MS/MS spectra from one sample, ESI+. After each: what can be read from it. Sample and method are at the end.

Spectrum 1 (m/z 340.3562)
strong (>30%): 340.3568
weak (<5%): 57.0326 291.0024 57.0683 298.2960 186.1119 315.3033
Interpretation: Ion formula probably C22H46NO+. RT = 1040 s

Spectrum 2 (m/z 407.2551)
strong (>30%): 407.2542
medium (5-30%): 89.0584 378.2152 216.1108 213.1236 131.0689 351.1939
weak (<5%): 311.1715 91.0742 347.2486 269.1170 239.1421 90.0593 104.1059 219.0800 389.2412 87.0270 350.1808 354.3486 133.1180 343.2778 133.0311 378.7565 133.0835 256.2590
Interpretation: Mass differences fit C4H8 to 351.1939. Tentative formulas, best first: C19H39N2O5S+, score 0.15. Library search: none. RT = 1041 s

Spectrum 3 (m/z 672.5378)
strong (>30%): 60.0805 [C3H10N+]
medium (5-30%): 173.1547 359.1081 57.0680 225.1659 67.0160 207.1437 383.9774 89.0574 115.1111 [C7H15O+] 524.1779 104.1069 [C5H14NO+] 59.0609 459.2759 117.0848
weak (<5%): 645.8375 117.0324 [C8H5O+] 550.0460 177.1087 326.3070 563.1764 384.0663 184.0678 663.8450 332.3348 383.1687 497.3737 648.1610 168.1027 491.3090 311.2937 283.2784 473.3877 483.3620 550.7646 134.0940
Interpretation: Ion formula probably C38H74NO8+. RT = 1042 s

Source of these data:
Organism: Mus musculus
Mass spectrometer: 6545 Q-TOF LC/MS
Study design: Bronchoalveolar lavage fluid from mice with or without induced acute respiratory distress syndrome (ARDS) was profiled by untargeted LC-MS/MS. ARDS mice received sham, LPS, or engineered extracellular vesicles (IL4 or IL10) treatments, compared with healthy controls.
Treatment: ARDS, LPS
Health: ARDS
Material: bronchoalveolar lavage fluid
Extract: chloroform-methanol-water (1:3:1)
Latitude and longitude as deposited: 40.00 N, 83.02 W
Dataset: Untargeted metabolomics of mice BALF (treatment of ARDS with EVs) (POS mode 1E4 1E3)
Keywords: BALF, Mouse, ARDS, lung inflammation, Extracellular vesicles
